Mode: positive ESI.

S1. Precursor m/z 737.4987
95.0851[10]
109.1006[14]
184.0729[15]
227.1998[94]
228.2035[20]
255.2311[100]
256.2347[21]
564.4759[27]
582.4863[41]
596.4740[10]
By mass alone: 109.1006 C8H13+, 95.0851 C7H11+. No formula scored well. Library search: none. It comes off at 978 s.

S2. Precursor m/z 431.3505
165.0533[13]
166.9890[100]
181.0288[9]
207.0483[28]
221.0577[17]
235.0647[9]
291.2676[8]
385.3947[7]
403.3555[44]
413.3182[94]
Best ion formula, uncertain: C28H47O3+. Some main peaks are unassigned, so the spectrum may be mixed. It comes off at 977 s.

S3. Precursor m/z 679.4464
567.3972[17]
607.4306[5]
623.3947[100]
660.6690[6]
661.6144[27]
Best ion formula, uncertain: C42H64O5P+. This scan alone may not settle the call. Some main peaks are unassigned, so the spectrum may be mixed. It comes off at 978 s.

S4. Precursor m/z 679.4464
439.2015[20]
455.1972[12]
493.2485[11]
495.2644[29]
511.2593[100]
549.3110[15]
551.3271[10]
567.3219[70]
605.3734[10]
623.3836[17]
Best ion formula, uncertain: C42H64O5P+. (p = 0.53). It comes off at 978 s.
Annotated peaks: 623.3836 = C38H56O5P+ (C4H8 lost); 605.3734 = C38H54O4P+ (C4H10O lost); 567.3219 = C34H48O5P+; 551.3271 = C34H48O4P+; 549.3110 = C34H46O4P+; 511.2593 = C30H40O5P+; 495.2644 = C30H40O4P+; 493.2485 = C30H38O4P+; 455.1972 = C26H32O5P+; 439.2015 = C26H32O4P+
Ranked candidates for C42H63O5P [M+H]+: CC(C)(C)c1ccc(OP(=O)(Oc2ccc(C(C)(C)C)cc2C(C)(C)C)Oc2ccc(C(C)(C)CO)cc2C(C)(C)C)c(C(C)(C)C)c1 (in silico) (0.14); other (0.86)

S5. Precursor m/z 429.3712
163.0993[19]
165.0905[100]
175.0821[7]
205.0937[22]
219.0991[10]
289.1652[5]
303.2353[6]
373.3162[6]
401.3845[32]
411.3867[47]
Best ion formula, uncertain: C29H49O2+. Some main peaks are unassigned, so the spectrum may be mixed. It comes off at 976 s.

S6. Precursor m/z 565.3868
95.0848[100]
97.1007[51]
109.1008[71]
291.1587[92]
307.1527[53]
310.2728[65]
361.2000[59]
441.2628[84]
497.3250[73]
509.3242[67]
Ion C36H53O5+, likely [M+H]+ of C36H52O5; structure open. Class: Prenol lipids. (p = 0.84). It comes off at 972 s.
Annotated peaks: 509.3242 = C32H45O5+ (C4H8 lost); 497.3250 = C31H45O5+ (C5H8 lost); 441.2628 = C27H37O5+; 361.2000 = C21H29O5+; 307.1527 = C17H23O5+; 291.1587 = C17H23O4+; 109.1008 = C8H13+; 97.1007 = C7H13+; 95.0848 = C7H11+
Ranked candidates for C36H52O5 [M+H]+: CCC(C)C(=O)C12C(=O)C3=C(OC(C)(C)C4OC34)C(CC=C(C)C)(CC(CC=C(C)C)C1(C)CCC=C(C)C)C2=O (in silico) (0.11); C=C(C)C=CCC1(C)C(CC=C(C)C)CC2(CC=C(C)C)C(=O)C3=C(OC(C(C)(C)O)C3)C1(C(=O)C(C)CC)C2=O (in silico) (0.03); other (0.86)

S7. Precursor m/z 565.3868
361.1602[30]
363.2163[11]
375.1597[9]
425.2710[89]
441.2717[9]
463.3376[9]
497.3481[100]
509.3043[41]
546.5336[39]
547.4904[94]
Best ion formula, uncertain: C36H53O5+. This scan alone may not settle the call. Some main peaks are unassigned, so the spectrum may be mixed. It comes off at 972 s.

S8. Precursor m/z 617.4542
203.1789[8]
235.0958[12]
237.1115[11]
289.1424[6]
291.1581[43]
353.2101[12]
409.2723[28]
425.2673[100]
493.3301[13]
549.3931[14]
Neutral losses: C5H8 to 549.3931. Formula candidates: C41H61O4+ (100% of fragment height). If right, neutral C41H60O4, [M+H]+. Assuming C41H61O4+: main product ions: 549.3931 C36H53O4+, 493.3301 C32H45O4+, 425.2673 C27H37O4+, 409.2723 C27H37O3+, 353.2101 C23H29O3+, 291.1581 C17H23O4+, 289.1424 C17H21O4+, 237.1115 C13H17O4+, 235.0958 C13H15O4+, 203.1789 C15H23+. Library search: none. It comes off at 976 s.

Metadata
Source given for the study: soil microbial community
Instrument: LTQ Orbitrap Velos Pro
Sample: time: 30 min after wet-up; treatment: rewetting with water to 19% gravimetric water; method: LC-MS/MS positive mode, reversed-phase lipidomics; material: arid grassland soil
Data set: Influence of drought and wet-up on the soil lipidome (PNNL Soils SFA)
Keywords: soil lipidomics, drought, wet-up
MassIVE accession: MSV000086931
